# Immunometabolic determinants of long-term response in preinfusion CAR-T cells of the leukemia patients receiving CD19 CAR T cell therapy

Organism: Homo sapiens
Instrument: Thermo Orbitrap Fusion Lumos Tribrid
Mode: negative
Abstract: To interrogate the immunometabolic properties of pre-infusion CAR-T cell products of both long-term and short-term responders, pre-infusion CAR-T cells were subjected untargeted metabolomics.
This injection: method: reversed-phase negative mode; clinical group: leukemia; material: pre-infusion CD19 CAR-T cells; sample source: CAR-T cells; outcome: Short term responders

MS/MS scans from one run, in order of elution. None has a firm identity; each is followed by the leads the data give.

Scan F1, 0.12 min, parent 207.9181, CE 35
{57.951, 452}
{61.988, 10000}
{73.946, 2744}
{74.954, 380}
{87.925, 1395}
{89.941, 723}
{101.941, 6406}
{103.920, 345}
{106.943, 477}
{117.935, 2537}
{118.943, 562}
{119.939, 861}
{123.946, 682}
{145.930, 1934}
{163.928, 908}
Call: Likely inorganic or metal-containing ion. Confidence 0.80.

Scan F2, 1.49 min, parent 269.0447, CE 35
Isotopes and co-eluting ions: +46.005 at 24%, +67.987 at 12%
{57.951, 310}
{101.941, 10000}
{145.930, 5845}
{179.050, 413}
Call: Likely inorganic or metal-containing ion. Confidence 0.80.

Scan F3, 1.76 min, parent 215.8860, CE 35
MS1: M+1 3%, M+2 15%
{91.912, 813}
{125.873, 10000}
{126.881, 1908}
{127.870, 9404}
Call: Likely inorganic or metal-containing ion. Confidence 0.80.

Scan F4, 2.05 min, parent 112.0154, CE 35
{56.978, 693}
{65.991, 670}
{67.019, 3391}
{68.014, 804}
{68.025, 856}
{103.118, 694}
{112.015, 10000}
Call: Mass differences fit CO2 to 68.025. No formula scored well. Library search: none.

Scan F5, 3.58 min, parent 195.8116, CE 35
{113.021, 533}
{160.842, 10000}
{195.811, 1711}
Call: Likely inorganic or metal-containing ion. This scan alone may not settle the call. Confidence 0.73.

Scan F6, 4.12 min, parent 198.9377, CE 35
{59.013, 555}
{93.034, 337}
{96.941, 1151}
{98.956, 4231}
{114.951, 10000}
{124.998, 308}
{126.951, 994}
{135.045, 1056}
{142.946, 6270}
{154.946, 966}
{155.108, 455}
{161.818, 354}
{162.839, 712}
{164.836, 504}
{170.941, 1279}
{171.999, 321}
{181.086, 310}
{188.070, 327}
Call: Likely inorganic or metal-containing ion. Confidence 0.80.

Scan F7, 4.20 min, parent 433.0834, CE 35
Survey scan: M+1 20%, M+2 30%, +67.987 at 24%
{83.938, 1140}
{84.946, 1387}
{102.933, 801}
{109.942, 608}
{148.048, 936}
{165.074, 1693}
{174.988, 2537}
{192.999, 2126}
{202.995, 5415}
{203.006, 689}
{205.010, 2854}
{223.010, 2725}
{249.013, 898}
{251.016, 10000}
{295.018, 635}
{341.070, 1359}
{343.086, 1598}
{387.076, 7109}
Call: Mass differences fit CH2O2 to 387.076. Candidate ion formulas, none certain: C18H17N4O7S- (score 0.49, explains 77%). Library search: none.

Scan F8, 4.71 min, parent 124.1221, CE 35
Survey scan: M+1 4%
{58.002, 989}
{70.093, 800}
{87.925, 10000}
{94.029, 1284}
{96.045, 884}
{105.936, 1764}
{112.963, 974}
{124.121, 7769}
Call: No formula scored well. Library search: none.

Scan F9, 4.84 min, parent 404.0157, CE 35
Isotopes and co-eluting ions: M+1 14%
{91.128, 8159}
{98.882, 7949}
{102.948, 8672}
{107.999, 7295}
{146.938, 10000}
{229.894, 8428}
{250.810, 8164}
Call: Likely inorganic or metal-containing ion. Confidence 0.65.

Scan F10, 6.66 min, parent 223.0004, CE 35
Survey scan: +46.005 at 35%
{68.996, 464} <CF3- (C5H2F4O lost)>
{92.995, 691} <C3F3- (C3H2F4O lost)>
{99.005, 674} <C5HF2- (CHF5O lost)>
{116.995, 10000} <C5F3- (CH2F4O lost)>
{119.011, 472} <C5H2F3- (CF4O lost)>
{132.990, 861}
{135.005, 413}
{153.154, 309}
{154.992, 3704} <C5F5- (CH2F2O lost)>
{163.001, 830}
{182.987, 5630}
{197.985, 446}
{202.993, 1840} <C6HF6O- (HF lost)>
{223.000, 1186} <C6H2F7O- (precursor)>
Call: Ion C6H2F7O-, likely [M-H]- of C6H3F7O; structure open. Confidence 0.90.

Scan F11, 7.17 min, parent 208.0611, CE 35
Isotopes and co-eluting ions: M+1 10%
{54.032, 191}
{59.013, 241} <C2H3O2- (C8H7NO2 lost)>
{61.953, 170}
{101.128, 183}
{101.941, 334}
{117.936, 211}
{118.029, 276} <C7H4NO- (C3H6O3 lost)>
{127.870, 376}
{135.045, 367} <C8H7O2- (C2H3NO2 lost)>
{136.053, 1210} <C8H8O2-•>
{166.051, 1935} <C8H8NO3- (C2H2O lost)>
{178.063, 1289}
{208.061, 10000} <C10H10NO4- (precursor)>
Call: Ion C10H10NO4-, likely [M-H]- of C10H11NO4; structure open. Confidence 0.84.

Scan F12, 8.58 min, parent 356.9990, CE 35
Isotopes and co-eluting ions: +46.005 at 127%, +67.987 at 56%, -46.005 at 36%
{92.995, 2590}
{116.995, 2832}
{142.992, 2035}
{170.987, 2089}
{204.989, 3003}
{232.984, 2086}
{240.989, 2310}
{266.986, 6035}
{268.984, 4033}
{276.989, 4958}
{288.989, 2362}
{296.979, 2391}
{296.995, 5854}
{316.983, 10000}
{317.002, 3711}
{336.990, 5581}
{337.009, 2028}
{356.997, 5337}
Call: Mass differences fit HF to 336.990. No formula scored well. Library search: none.

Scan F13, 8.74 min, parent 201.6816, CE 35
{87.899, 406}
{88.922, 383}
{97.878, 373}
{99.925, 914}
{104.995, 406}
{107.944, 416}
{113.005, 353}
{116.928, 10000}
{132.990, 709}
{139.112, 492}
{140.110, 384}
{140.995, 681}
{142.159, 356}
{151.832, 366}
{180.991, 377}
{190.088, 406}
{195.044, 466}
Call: Likely inorganic or metal-containing ion. Confidence 0.80. The spectrum may be mixed.

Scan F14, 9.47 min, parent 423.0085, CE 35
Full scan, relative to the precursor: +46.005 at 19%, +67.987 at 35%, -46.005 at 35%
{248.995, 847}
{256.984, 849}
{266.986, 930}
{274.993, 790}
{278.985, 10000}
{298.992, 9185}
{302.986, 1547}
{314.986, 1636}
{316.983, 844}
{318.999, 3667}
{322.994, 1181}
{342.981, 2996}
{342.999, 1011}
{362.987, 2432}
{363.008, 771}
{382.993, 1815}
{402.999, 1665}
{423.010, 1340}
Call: Mass differences fit HF to 402.999, C2H4O2 to 362.987. No formula scored well. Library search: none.

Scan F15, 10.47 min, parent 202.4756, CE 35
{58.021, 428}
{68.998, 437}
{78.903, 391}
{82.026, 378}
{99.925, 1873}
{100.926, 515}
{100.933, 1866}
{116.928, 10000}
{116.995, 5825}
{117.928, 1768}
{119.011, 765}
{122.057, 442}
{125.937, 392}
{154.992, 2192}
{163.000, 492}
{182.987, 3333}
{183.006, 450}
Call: Likely multiply charged ion. Another ion of the same compound would help confirm this. Confidence 0.90. The spectrum may be mixed.

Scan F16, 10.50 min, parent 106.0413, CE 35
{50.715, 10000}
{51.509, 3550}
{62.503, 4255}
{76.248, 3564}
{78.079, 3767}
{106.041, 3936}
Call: Ion formula C5H4N3-; adduct and structure open. This scan alone may not settle the call. Much of the strong signal is not assigned to this ion.

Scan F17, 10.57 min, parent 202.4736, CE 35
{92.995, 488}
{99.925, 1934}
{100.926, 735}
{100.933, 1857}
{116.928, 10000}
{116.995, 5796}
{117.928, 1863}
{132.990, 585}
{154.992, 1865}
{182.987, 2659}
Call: Likely multiply charged ion. Another ion of the same compound would help confirm this. Confidence 0.90. The spectrum may be mixed.

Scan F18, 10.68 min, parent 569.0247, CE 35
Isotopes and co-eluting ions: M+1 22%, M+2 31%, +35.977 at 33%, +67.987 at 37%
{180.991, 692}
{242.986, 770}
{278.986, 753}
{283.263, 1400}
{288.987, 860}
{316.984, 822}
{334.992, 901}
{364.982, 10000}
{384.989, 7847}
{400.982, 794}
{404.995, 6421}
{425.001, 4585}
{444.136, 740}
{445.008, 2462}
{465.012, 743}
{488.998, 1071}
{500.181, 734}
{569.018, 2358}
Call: Candidate ion formulas, none certain: C14H21N2O18S2- (score 0.09, explains 82%). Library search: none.

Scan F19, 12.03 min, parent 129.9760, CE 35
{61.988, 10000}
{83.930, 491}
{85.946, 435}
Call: Reads as salt cluster ion (CHNO5Na-). Confidence 0.97. The spectrum may be mixed.

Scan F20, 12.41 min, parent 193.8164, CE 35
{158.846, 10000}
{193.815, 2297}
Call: Likely inorganic or metal-containing ion. Confidence 0.65.

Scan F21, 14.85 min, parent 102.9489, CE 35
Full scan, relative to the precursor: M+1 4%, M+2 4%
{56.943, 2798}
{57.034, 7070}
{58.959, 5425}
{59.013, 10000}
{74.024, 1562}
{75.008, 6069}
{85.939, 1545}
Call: Mass differences fit CO2 to 58.959, CH2O2 to 56.943. No formula scored well. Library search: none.

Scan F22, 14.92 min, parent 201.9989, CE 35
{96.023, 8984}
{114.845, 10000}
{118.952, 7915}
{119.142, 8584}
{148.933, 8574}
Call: Likely inorganic or metal-containing ion. Confidence 0.65. The spectrum may be mixed.
